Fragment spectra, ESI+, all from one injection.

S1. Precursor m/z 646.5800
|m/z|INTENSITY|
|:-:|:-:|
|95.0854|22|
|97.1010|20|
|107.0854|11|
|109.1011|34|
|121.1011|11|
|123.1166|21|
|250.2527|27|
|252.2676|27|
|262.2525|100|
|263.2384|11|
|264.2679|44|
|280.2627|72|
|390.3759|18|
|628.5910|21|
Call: Reads as inorganic or metal-containing ion. This scan alone may not settle the call. Confidence 0.77. tR 3825 s.

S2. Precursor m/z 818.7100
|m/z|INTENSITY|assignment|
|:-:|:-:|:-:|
|124.9993|4||
|184.0730|100|C5H15NO4P+|
|185.0766|28||
|186.0773|20||
Call: Tentative composition C46H97N3O6P+. This scan alone may not settle the call. Confidence 0.67. tR 3828 s.

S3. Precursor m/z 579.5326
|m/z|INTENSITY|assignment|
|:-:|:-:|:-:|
|95.0854|41|C7H11+|
|97.1010|19|C7H13+|
|109.1009|31|C8H13+|
|111.1166|9|C8H15+|
|123.1165|19|C9H15+|
|125.1321|3|C9H17+|
|137.1320|9|C10H17+|
|151.1477|4|C11H19+|
|165.1632|2|C12H21+|
|221.2259|2|C16H29+|
|239.2362|13|C16H31O+|
|249.2568|3|C18H33+|
|267.2676|8|C18H35O+|
|579.5327|100|precursor|
Call: Tentative composition C37H71O4+. tR 3829 s.

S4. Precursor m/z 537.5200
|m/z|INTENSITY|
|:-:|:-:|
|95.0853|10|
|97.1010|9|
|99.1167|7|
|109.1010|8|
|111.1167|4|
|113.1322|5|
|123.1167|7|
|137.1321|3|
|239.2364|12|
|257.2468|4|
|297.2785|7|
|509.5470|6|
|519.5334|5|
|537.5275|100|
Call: By mass alone: 137.1321 C10H17+, 123.1167 C9H15+, 113.1322 C8H17+, 111.1167 C8H15+, 109.1010 C8H13+, 99.1167 C7H15+, 97.1010 C7H13+, 95.0853 C7H11+. Tentative formulas, best first: C35H69O3+, score 0.27. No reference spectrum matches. tR 3832 s.

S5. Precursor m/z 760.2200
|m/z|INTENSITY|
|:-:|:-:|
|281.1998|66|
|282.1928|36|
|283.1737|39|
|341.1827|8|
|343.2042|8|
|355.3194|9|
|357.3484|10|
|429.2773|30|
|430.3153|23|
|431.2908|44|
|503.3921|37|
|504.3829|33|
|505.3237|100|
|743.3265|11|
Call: Reads as siloxane background ion. This scan alone may not settle the call. Confidence 0.93. tR 3833 s.

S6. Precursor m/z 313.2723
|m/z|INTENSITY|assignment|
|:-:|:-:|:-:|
|95.0854|17|C7H11+|
|97.1010|6|C7H13+|
|103.0751|2|C5H11O2+|
|109.1010|13|C8H13+|
|111.1166|2|C8H15+|
|117.0906|1|C6H13O2+|
|123.1166|6|C9H15+|
|125.1321|1|C9H17+|
|137.1322|3|C10H17+|
|151.1476|1|C11H19+|
|221.2256|1|C16H29+ loss of C3H8O3|
|239.2365|5|C16H31O+ loss of C3H6O2|
|257.2468|14|C16H33O2+ loss of C3H4O|
|313.2729|100|precursor|
Call: Probably MG 16:0, C19H38O4, as [M+H-H2O]+. Confidence 0.74. tR 3835 s.

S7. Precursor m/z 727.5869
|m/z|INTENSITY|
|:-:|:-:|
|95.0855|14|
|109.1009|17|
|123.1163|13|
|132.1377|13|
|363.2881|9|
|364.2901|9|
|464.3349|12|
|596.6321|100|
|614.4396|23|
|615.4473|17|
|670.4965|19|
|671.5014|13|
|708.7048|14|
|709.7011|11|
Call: By mass alone: 132.1377 C7H18NO+, 123.1163 C9H15+, 109.1009 C8H13+, 95.0855 C7H11+. Formula: undetermined. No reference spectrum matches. tR 3836 s.

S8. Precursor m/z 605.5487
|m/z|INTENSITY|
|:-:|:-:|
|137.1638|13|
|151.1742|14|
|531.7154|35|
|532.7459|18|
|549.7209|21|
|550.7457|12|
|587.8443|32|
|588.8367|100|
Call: The ion is C39H73O4+. This scan alone may not settle the call. tR 3840 s.

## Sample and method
Organism or sample type: Homo sapiens
Instrument: LTQ Orbitrap Velos
Preparation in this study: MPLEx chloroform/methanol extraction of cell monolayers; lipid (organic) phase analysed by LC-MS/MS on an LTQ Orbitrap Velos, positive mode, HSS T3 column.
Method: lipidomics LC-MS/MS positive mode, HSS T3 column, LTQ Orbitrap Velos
Material: primary human airway epithelial cells
Time: 12 h
Treatment: mock infection
Dataset: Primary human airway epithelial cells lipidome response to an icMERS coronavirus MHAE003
